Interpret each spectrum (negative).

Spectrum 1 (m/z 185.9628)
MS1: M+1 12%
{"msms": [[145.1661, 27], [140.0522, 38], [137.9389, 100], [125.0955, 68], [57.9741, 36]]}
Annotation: Likely inorganic or metal-containing ion. A better scan would help confirm this. Confidence 0.78. It comes off at 1575 s. Energy setting: 35.

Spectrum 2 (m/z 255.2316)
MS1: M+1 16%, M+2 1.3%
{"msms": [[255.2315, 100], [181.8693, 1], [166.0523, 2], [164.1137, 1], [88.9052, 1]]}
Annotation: Ion formula probably C16H31O2-. It comes off at 1578 s. Energy setting: 35.

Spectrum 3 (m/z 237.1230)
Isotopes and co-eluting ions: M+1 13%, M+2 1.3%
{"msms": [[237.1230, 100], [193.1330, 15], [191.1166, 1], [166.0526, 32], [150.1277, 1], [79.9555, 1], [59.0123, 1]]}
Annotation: Likely formula C12H18N2O3 ([M-H]-, ion C12H17N2O3-). It comes off at 1582 s. Energy setting: 35.

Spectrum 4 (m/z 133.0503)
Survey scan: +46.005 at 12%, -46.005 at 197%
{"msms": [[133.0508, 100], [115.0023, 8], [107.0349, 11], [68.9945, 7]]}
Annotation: The ion is C5H9O4-. It comes off at 1589 s. Energy setting: 35.

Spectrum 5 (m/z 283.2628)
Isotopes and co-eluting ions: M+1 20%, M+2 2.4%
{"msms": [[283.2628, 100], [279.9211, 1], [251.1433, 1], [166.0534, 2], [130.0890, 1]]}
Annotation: The ion is C18H35O2-. It comes off at 1599 s. Energy setting: 35.

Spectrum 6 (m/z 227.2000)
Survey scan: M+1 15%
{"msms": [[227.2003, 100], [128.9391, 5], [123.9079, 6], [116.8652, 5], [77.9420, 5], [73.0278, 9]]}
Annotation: Ion formula probably C14H27O2-. It comes off at 1600 s. Energy setting: 35.

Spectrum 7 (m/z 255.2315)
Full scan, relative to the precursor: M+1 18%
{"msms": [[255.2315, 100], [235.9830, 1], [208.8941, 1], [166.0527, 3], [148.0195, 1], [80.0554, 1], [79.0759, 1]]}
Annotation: Ion formula probably C16H31O2-. It comes off at 1603 s. Energy setting: 35.

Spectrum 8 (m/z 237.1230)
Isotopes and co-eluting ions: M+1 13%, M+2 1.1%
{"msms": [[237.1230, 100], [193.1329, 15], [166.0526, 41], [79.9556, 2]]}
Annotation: Ion formula probably C12H17N2O3-. A better scan would help confirm this. It comes off at 1607 s. Energy setting: 35.

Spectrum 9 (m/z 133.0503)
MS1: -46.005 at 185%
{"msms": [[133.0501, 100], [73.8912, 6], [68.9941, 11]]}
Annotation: Ion formula probably C5H9O4-. A better scan would help confirm this. It comes off at 1613 s. Energy setting: 35.

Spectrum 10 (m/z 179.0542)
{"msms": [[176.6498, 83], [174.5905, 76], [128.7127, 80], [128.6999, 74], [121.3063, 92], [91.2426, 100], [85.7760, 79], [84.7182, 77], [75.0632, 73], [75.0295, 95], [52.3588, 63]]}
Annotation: Ion formula probably C6H11O6-. This ion alone may not settle the call. Some main peaks are unassigned, so the spectrum may be mixed. The spectrum may be mixed. It comes off at 1624 s. Energy setting: 35.

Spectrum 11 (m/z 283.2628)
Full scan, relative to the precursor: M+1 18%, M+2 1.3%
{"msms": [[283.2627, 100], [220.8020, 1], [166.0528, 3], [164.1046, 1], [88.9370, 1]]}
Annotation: The ion is C18H35O2-. It comes off at 1624 s. Energy setting: 35.

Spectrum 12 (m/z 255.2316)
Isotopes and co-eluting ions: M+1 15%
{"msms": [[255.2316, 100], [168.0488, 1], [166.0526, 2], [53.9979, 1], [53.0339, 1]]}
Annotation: The ion is C16H31O2-. It comes off at 1627 s. Energy setting: 35.

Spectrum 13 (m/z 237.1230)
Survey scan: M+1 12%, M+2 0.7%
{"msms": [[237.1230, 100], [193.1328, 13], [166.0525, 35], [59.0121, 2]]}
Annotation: Ion formula probably C12H17N2O3-. A better scan would help confirm this. It comes off at 1630 s. Energy setting: 35.

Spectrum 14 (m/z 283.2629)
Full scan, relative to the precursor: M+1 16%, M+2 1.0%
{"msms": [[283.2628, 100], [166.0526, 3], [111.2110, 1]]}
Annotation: The ion is C18H35O2-. A better scan would help confirm this. It comes off at 1648 s. Energy setting: 35.

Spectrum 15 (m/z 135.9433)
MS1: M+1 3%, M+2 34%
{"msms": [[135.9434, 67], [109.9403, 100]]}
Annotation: Likely inorganic or metal-containing ion. Confidence 0.65. It comes off at 1648 s. Energy setting: 35.

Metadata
Species: Mus musculus
Acquired on: Thermo Q Exactive Orbitrap
Preparation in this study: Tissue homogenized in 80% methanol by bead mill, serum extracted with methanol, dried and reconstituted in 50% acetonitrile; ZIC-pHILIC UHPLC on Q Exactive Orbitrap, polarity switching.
Sample metadata: time: embryonic day 18; material: fetal brain; health: normal pregnancy (euglycemic); genotype: wild type dam; treatment: 13C-glucose infusion of dam for 3 hours
Data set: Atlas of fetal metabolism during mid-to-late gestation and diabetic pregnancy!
